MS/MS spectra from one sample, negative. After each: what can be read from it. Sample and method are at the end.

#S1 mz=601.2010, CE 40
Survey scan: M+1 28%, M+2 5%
    mz[601.202] = 48 = precursor
    mz[583.190] = 8 = C25H27N8O9- (H2O lost)
    mz[533.200] = 10 = C23H29N6O9- (C2N2O lost)
    mz[472.160] = 10
    mz[454.148] = 5
    mz[300.109] = 5
    mz[257.077] = 4
    mz[146.045] = 43 = C5H8NO4-
    mz[128.034] = 100 = C5H6NO3-
    mz[102.055] = 31 = C4H8NO2-
    mz[78.958] = 6
Call: Best ion formula, uncertain: C25H29N8O10-. Estimated probability 0.66. Elutes at 300 s.
Ranked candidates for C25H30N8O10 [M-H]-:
- 0.27 Nc1nc2c(c(=O)[nH]1)NC(CN(C=O)c1ccc(C(=O)NC(CCC(=O)NC(CCC(=O)O)C(=O)O)C(=O)O)cc1)CN2
- 0.09 Nc1nc2c(c(=O)[nH]1)N(C=O)C(CNc1ccc(C(=O)NC(CCC(=O)NC(CCC(=O)O)C(=O)O)C(=O)O)cc1)CN2
- 0.64 other

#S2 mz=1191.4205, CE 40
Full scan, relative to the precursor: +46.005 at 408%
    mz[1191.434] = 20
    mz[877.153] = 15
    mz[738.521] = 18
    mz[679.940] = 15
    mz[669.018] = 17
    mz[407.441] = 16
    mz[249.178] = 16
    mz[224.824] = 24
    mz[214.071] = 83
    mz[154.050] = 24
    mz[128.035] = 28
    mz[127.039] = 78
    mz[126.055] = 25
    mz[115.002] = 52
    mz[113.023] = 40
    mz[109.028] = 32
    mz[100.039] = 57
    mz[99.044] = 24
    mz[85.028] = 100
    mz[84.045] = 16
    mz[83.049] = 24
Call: Not annotated. Elutes at 303 s.

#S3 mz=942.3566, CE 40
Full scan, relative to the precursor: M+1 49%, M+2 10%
    mz[942.360] = 100 = precursor
    mz[638.975] = 9
    mz[619.305] = 7
    mz[548.002] = 9
    mz[407.432] = 7
    mz[394.208] = 8
    mz[393.136] = 11
    mz[367.159] = 11
    mz[349.147] = 13
    mz[293.224] = 7
    mz[282.107] = 25
    mz[278.112] = 13
    mz[247.069] = 11
    mz[238.117] = 20
    mz[181.058] = 7
    mz[167.043] = 12 = C5H8N2NaO3-
    mz[128.034] = 7 = C5H6NO3-
    mz[108.938] = 7
    mz[100.039] = 9
Call: Likely (NAG)(anNAM)-AemA, CC(=O)NC1C(OC2C3COC(O3)C(NC(C)=O)C2OC(C)C(=O)NC(C)C(=O)NC(CCC(=O)NC(CCCC(N)C(=O)O)C(=O)NC(C)C(=O)O)C(=O)O)OC(CO)C(O)C1O or a close isomer (C37H59N7O20, [M+Na-2H]-). Class: Carboxylic acids and derivatives. Another ion of the same compound would help confirm this. Estimated probability 0.81. Elutes at 305 s.

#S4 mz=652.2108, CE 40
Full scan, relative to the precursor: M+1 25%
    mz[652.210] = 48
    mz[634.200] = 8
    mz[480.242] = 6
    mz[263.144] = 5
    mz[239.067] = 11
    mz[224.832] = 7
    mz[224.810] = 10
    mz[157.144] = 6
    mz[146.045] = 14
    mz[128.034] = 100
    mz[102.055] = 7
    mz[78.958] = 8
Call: No confident match or formula. Elutes at 298 s.

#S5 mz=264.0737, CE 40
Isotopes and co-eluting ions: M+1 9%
    mz[264.074] = 60 = precursor
    mz[234.062] = 10 = C9H8N5O3- (CH2O lost)
    mz[220.083] = 67 = C9H10N5O2- (CO2 lost)
    mz[192.088] = 5 = C8H10N5O- (C2O3 lost)
    mz[192.052] = 7 = C7H6N5O2- (C3H4O2 lost)
    mz[190.073] = 100 = C8H8N5O- (C2H2O3 lost)
    mz[162.041] = 24 = C6H4N5O-
    mz[119.035] = 5
    mz[108.044] = 5 = C6H6NO-
    mz[69.045] = 8 = C3H5N2-
Call: C10H10N5O4-; most likely C10H11N5O4 as [M-H]-. No structure assigned. Class: Pteridines and derivatives. Estimated probability 0.87. Elutes at 309 s.

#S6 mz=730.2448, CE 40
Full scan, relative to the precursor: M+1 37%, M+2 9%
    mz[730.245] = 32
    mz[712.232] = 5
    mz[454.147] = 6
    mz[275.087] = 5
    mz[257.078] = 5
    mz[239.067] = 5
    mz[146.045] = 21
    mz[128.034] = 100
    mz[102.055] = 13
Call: Tentative formulas, best first: C34H40N3O15-, score 0.25. Elutes at 299 s.

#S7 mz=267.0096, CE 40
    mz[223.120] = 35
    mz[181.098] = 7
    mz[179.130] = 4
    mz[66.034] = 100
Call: Ion formula C7H5F6O4-; adduct and structure open. This scan alone may not settle the call. Much of the strong signal is not assigned to this ion. The spectrum may be mixed. Elutes at 308 s.

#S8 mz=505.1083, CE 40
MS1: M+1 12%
    mz[505.111] = 20 = precursor
    mz[360.071] = 54
    mz[218.808] = 30
    mz[211.001] = 13
    mz[148.062] = 12
    mz[134.046] = 4
    mz[100.002] = 7
    mz[96.969] = 20 = H2O4P-
    mz[78.958] = 100 = O3P-
Call: [M-H]- of C16H23N6O11P; best candidate, uncertain: CC(O)C(NC(=O)N(C)c1ncnc2c1ncn2C1OC(COP(=O)(O)O)C(O)C1O)C(=O)O. Class: Purine nucleotides. Estimated probability 0.54. Elutes at 306 s.
Ranked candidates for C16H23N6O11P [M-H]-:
- 0.54 CC(O)C(NC(=O)N(C)c1ncnc2c1ncn2C1OC(COP(=O)(O)O)C(O)C1O)C(=O)O
- 0.46 other

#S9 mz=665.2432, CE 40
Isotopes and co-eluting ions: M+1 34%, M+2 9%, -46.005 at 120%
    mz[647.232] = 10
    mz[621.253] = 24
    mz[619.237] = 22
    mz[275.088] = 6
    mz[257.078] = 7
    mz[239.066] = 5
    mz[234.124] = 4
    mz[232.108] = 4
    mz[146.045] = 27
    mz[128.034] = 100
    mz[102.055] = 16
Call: Tentative formulas, best first: C27H41N2O17-, score 0.22. Losses from the precursor: H2O to 647.232, CO2 to 621.253, CH2O2 to 619.237. Elutes at 297 s.

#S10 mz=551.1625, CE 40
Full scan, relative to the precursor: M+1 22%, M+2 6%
    mz[551.163] = 62 = precursor
    mz[533.154] = 13 = C23H25N4O11- (H2O lost)
    mz[422.123] = 9
    mz[275.094] = 5 = C16H11N4O-
    mz[275.067] = 13 = C13H11N2O5-
    mz[257.078] = 8 = C10H13N2O6-
    mz[239.068] = 6 = C10H11N2O5-
    mz[218.193] = 21
    mz[213.066] = 5 = C12H9N2O2-
    mz[164.035] = 19 = C8H6NO3-
    mz[146.045] = 33 = C5H8NO4-
    mz[128.034] = 100 = C5H6NO3-
    mz[120.044] = 14 = C7H6NO-
    mz[102.055] = 21 = C4H8NO2-
    mz[92.049] = 5 = C6H6N-
    mz[78.958] = 8
Call: C23H27N4O12-; most likely C23H28N4O12 as [M-H]-. No structure assigned. Estimated probability 0.78. Elutes at 306 s.
Ranked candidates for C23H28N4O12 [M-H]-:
- 0.14 O=CNc1ccc(C(=O)NC(CCC(=O)NC(CCC(=O)NC(CCC(=O)O)C(=O)O)C(=O)O)C(=O)O)cc1 (in silico)
- 0.86 other

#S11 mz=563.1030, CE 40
    mz[563.103] = 35 = precursor
    mz[268.259] = 11
    mz[224.820] = 18
    mz[217.928] = 16
    mz[217.889] = 39
    mz[217.851] = 29
    mz[111.019] = 100 = C4H3N2O2-
    mz[94.017] = 11
    mz[84.066] = 12
    mz[78.958] = 67 = O3P-
    mz[57.042] = 12
Call: Best ion formula, uncertain: C19H24N4O14P-. This scan alone may not settle the call. Estimated probability 0.70. The spectrum may be mixed. Elutes at 304 s.
Ranked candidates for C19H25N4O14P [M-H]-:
- 0.22 COC1C(OP(=O)(O)OCC2OC(n3ccc(=O)[nH]c3=O)C(O)C2O)C(CO)OC1n1ccc(=O)[nH]c1=O
- 0.08 COC1C(O)C(COP(=O)(O)OC2C(CO)OC(n3ccc(=O)[nH]c3=O)C2O)OC1n1ccc(=O)[nH]c1=O
- 0.05 COC1C(O)C(COP(=O)(O)OC2C(O)C(CO)OC2n2ccc(=O)[nH]c2=O)OC1n1ccc(=O)[nH]c1=O
- 0.03 O=c1ccn(C2OC(COP(=O)(O)OC3C(CO)OC(n4ccc(=O)[nH]c4=O)C3CO)C(O)C2O)c(=O)[nH]1
- 0.62 other

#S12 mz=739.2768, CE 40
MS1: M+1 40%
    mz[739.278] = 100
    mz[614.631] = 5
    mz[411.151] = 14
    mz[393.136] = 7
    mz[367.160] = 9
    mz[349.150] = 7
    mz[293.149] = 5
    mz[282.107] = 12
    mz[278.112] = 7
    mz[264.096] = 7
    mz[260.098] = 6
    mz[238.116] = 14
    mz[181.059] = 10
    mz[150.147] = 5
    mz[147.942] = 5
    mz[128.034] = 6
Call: C29H44N6NaO15-; most likely C29H46N6O15 as [M+Na-2H]-. No structure assigned. Another ion of the same compound would help confirm this. Estimated probability 0.83. Elutes at 305 s.

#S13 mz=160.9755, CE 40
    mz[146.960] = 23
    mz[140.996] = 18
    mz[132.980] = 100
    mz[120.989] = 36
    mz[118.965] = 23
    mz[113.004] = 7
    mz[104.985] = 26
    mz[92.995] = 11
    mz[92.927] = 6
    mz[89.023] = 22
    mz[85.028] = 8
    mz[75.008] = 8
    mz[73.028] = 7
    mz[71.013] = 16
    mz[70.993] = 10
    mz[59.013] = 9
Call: Losses from the precursor: CO to 132.980. The spectrum may be mixed. Elutes at 309 s.

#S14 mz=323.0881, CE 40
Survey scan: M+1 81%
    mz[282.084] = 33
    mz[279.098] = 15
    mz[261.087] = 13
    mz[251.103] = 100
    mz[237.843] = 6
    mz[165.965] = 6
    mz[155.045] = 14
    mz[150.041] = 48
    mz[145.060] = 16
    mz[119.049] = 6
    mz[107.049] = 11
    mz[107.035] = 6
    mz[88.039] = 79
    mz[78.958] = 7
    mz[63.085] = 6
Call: Losses from the precursor: CO2 to 279.098. Elutes at 309 s.

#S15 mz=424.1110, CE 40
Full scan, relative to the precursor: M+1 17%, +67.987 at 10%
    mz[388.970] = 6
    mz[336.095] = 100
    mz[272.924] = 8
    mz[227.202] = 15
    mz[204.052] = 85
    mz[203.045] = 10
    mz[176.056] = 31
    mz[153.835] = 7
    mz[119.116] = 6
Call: C14H17F3N5O7-; most likely C12H17N5O5 as [M+CF3COO]-. No structure assigned. Class: Purine nucleosides. Another ion of the same compound would help confirm this. Estimated probability 0.86. Elutes at 307 s.

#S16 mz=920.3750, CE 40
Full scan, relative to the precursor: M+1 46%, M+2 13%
    mz[920.375] = 100 = precursor
    mz[548.208] = 4
    mz[371.155] = 6
    mz[282.109] = 10
    mz[260.125] = 8
    mz[238.119] = 10 = C11H16N3O3-
    mz[228.135] = 4 = C10H18N3O3-
    mz[216.135] = 9 = C9H18N3O3-
    mz[202.071] = 9
    mz[189.088] = 4
    mz[171.077] = 5 = C7H11N2O3-
    mz[166.049] = 4 = C8H8NO3-
    mz[156.113] = 5 = C7H14N3O-
    mz[154.098] = 8 = C7H12N3O-
    mz[143.081] = 7 = C6H11N2O2-
    mz[142.050] = 5 = C6H8NO3-
    mz[129.065] = 6 = C5H9N2O2-
    mz[128.034] = 29 = C5H6NO3-
    mz[127.086] = 6 = C6H11N2O-
    mz[127.050] = 7 = C5H7N2O2-
    mz[126.055] = 6 = C6H8NO2-
    mz[124.039] = 8 = C6H6NO2-
    mz[112.039] = 8 = C5H6NO2-
    mz[101.023] = 4
    mz[100.039] = 20 = C4H6NO2-
    mz[98.060] = 4 = C5H8NO-
    mz[88.039] = 23 = C3H6NO2-
    mz[87.055] = 10 = C3H7N2O-
Call: Likely (NAG)(anNAM)-AemA, CC(=O)NC1C(OC2C3COC(O3)C(NC(C)=O)C2OC(C)C(=O)NC(C)C(=O)NC(CCC(=O)NC(CCCC(N)C(=O)O)C(=O)NC(C)C(=O)O)C(=O)O)OC(CO)C(O)C1O or a close isomer (C37H59N7O20, [M-H]-). Class: Carboxylic acids and derivatives. Estimated probability 0.89. Elutes at 304 s.
Ranked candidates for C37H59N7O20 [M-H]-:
- 0.28 (NAG)(anNAM)-AemA, CC(=O)NC1C(OC2C3COC(O3)C(NC(C)=O)C2OC(C)C(=O)NC(C)C(=O)NC(CCC(=O)NC(CCCC(N)C(=O)O)C(=O)NC(C)C(=O)O)C(=O)O)OC(CO)C(O)C1O
- 0.04 CC(=O)NC1C(OC2C3COC(O3)C(NC(C)=O)C2OC(C)C(=O)NC(C)C(=O)NC(CCC(=O)O)C(=O)NC(CCCC(N)C(=O)O)C(=O)NC(C)C(=O)O)OC(CO)C(O)C1O
- 0.68 other

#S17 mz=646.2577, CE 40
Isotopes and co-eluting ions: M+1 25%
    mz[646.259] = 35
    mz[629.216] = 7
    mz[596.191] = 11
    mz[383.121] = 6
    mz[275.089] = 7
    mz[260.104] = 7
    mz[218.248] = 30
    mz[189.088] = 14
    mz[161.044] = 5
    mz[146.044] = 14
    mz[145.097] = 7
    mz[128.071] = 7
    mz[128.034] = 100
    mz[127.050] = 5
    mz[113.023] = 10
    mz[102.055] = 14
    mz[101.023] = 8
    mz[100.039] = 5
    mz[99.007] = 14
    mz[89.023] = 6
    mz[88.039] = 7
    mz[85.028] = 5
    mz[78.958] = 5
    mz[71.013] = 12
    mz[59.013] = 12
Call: No confident match or formula. Elutes at 299 s.

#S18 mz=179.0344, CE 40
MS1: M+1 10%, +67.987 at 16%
    mz[179.034] = 44 = precursor
    mz[159.005] = 5
    mz[158.987] = 5
    mz[150.953] = 25
    mz[148.899] = 4
    mz[134.987] = 47
    mz[122.958] = 6
    mz[121.028] = 27 = C7H5O2- (C2H2O2 lost)
    mz[110.974] = 16
    mz[108.020] = 21
    mz[107.049] = 100 = C7H7O- (C2O3 lost)
    mz[106.041] = 34
    mz[95.012] = 5 = C5H3O2- (C4H4O2 lost)
    mz[93.033] = 8 = C6H5O- (C3H2O3 lost)
    mz[92.994] = 28
    mz[90.997] = 25
    mz[84.989] = 5
    mz[66.034] = 8
Call: C9H7O4-; most likely C9H8O4 as [M-H]-. No structure assigned. Estimated probability 0.86. Elutes at 307 s.
Ranked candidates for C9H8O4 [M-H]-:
- 0.23 2-hydroxy-3-(4-hydroxyphenyl)prop-2-enoic acid, O=C(O)C(O)=Cc1ccc(O)cc1
- 0.77 other

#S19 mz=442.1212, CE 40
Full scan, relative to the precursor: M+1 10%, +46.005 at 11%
    mz[442.122] = 40 = precursor
    mz[354.105] = 49 = C13H16N5O7- (C3H4O3 lost)
    mz[336.095] = 16 = C13H14N5O6-
    mz[335.846] = 11
    mz[218.886] = 31
    mz[218.859] = 63
    mz[204.052] = 15
    mz[178.072] = 100
    mz[150.042] = 15 = C5H4N5O-
    mz[149.033] = 13
    mz[133.015] = 12
    mz[78.958] = 20
    mz[73.926] = 10
Call: [M+CH3COO]- of C14H17N5O8; best candidate, uncertain: S-N6-succinyladenosine, O=C(O)CC(Nc1ncnc2c1ncn2C1OC(CO)C(O)C1O)C(=O)O. Another ion of the same compound would help confirm this. Estimated probability 0.58. Elutes at 308 s.

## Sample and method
Source: Edwardsiella tarda
Mass spectrometer: Agilent 6470A
Treatment: exogenous L-arginine
Medium: M9 minimal medium
Time: 5 h
Material: Bacterial cells
Strain: ATCC 15947
This injection: sample source: Wild-type
Dataset: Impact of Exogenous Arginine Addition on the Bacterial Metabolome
